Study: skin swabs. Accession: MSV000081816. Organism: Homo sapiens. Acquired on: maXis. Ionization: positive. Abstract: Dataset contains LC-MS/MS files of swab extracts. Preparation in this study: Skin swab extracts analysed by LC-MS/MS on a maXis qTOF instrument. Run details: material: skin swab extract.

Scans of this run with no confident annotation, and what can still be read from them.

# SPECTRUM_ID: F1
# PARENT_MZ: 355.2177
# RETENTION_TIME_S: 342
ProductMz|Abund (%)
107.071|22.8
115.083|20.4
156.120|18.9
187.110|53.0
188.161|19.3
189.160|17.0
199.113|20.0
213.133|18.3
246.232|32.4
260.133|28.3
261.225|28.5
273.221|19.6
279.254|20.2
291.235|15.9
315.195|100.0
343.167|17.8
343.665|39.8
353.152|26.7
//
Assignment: Best ion formula, uncertain: C16H35O6S+. A better scan would help confirm this. Much of the strong signal is not assigned to this ion.

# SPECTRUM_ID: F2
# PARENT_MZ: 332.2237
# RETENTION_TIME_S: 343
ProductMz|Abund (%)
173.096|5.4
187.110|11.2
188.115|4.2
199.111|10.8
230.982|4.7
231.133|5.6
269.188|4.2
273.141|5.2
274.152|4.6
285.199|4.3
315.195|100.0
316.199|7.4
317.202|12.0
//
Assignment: Best ion formula, uncertain: C20H30NO3+. A better scan would help confirm this.
Peak formulas, by exact mass: 173.096 C12H13O+ | 187.110 C13H15O+ | 199.111 C14H15O+ | 269.188 C19H25O+ | 315.195 C20H27O3+

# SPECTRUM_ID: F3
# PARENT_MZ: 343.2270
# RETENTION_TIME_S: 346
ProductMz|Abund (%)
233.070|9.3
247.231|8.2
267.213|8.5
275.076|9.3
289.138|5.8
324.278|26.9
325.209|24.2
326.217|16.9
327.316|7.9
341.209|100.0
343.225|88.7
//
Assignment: Best ion formula, uncertain: C20H32NaO3+. This ion alone may not settle the call.
